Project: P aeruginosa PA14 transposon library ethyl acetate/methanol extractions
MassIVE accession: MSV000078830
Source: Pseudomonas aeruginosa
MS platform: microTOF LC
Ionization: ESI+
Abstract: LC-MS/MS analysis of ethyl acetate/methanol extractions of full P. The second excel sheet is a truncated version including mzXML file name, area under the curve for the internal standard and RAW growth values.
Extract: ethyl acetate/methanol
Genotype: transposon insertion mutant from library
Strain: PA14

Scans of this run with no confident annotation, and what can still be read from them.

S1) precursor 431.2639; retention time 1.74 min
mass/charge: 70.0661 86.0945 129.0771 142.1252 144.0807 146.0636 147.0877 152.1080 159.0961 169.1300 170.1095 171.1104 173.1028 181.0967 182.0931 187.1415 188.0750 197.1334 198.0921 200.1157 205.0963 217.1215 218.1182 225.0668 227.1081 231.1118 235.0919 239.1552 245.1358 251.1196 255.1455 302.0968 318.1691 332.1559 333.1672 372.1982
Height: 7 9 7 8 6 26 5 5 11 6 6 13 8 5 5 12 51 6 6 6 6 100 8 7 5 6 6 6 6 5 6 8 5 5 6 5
label: [C4H8N+] - [C4H9N4O+] - [C10H10N+] - [C4H11N4O2+] [C9H14NO+] - - - - [C6H13N4O2+] [C9H13N2O2+] [C8H12N3O2+] - - - [C13H12NO+] - [C11H13N2O2+] - [C13H16NO2+] [C13H9N2O2+] - [C13H15N2O2+] - [C16H19N2+] - - [C11H19N4O3+] - - [C12H22N5O6+ (C6H13N lost)] [C15H21N6O3+ (C3H14O3 lost)] -
Annotation: Best ion formula, uncertain: C18H35N6O6+. Another ion of the same compound would help confirm this.

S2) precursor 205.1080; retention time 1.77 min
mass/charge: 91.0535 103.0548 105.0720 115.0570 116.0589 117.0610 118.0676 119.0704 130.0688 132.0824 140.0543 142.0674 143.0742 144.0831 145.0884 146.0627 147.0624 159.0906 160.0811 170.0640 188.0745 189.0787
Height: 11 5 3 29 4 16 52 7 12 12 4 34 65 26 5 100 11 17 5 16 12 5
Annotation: Probably not a sample metabolite as such: calcium adduct ion, CaC6H19N3O2+.

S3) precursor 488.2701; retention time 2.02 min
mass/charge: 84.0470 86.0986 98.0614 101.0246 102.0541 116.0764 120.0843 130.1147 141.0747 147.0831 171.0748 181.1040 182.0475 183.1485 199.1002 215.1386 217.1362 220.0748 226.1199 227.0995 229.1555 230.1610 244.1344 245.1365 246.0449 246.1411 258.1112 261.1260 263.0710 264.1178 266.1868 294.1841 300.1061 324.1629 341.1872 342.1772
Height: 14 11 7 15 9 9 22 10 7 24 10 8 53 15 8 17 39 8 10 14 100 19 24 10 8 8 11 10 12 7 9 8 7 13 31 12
label: - - [C5H8NO+] [C4H5O3+] [C4H8NO2+] - - - - - - - - [C10H19N2O+] - [C10H19N2O3+] - [C15H10NO+] - [C5H15N4O6+] [C11H21N2O3+] - [C15H18NO2+] - [C6H8N5O6+] - - - [C17H11O3+] [C9H18N3O6+] [C14H24N3O2+] - [C13H18NO7+] - [C20H25N2O3+] -
Annotation: Best ion formula, uncertain: C21H38N5O8+. This spectrum alone may not be enough to confirm it.

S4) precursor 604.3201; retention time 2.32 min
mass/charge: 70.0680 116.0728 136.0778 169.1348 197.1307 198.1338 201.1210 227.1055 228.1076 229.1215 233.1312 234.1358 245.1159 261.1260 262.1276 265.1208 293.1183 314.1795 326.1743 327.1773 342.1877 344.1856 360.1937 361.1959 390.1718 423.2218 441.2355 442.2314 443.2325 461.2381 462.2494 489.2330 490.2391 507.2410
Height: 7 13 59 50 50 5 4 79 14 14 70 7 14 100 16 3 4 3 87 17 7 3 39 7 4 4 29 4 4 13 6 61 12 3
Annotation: Likely CC(C)C(N)C(=O)N1CCCC1C(=O)NC(Cc1ccc(O)cc1)C(=O)N1CCCC1C(=O)NC(CCC(N)=O)C(=O)O or a close isomer (C29H42N6O8, [M+H]+). The selected precursor is its M+1 isotope peak.

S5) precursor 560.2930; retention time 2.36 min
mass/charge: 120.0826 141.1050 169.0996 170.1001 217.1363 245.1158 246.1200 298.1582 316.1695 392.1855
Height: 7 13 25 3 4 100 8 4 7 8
label: [C8H10N+] - [C13H13+] - - - - - [C10H26N3O8+] -
Annotation: Likely formula C24H41N5O10 ([M+H]+, ion C24H42N5O10+). A better scan would help confirm this.
Chance of each structure for C24H41N5O10 [M+H]+: CCC(C)C(NC(=O)C(CCC(=O)O)NC(=O)C(N)C(C)O)C(=O)N1CCCC1C(=O)NC(C(=O)O)C(C)O (in silico) (10%); CC(C)CC(NC(=O)C(CCC(=O)O)NC(=O)C(N)C(C)O)C(=O)N1CCCC1C(=O)NC(C(=O)O)C(C)O (in silico) (6%); other (84%)

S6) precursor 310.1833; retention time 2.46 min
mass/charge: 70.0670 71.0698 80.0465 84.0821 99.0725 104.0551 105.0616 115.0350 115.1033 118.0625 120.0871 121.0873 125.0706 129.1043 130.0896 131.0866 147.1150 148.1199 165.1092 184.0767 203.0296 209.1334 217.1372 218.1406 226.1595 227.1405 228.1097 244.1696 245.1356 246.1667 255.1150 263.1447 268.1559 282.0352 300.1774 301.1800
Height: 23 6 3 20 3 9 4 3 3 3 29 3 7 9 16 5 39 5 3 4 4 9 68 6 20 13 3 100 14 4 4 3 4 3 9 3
label: - - - [C5H10N+] - - - - - - - - - - - [C10H11+] [C11H15+] - - - - [C16H17+] - - [C16H20N+ (C4H4O2 lost)] [C16H19O+ (C4H5NO lost)] - [C16H22NO+ (C4H2O lost)] - - - - - - - -
Annotation: Best ion formula, uncertain: C20H24NO2+. This spectrum alone may not be enough to confirm it.

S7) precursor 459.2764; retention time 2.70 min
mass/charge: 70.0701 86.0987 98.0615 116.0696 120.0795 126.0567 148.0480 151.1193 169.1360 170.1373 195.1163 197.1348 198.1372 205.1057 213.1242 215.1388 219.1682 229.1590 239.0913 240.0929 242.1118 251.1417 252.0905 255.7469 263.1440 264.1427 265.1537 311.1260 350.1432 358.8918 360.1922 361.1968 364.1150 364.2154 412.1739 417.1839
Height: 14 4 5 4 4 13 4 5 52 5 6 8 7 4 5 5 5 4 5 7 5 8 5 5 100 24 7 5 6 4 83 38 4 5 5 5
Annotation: Best ion formula, uncertain: C27H39O6+. This spectrum alone may not be enough to confirm it. Some main peaks are unassigned, so the spectrum may be mixed.

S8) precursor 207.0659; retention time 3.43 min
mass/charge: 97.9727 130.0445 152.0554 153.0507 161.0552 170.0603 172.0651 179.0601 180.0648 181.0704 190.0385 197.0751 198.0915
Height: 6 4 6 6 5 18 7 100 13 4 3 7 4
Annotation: Probably not a sample metabolite as such: calcium adduct ion, CaC6H14N3ONa+. A better scan would help confirm this.
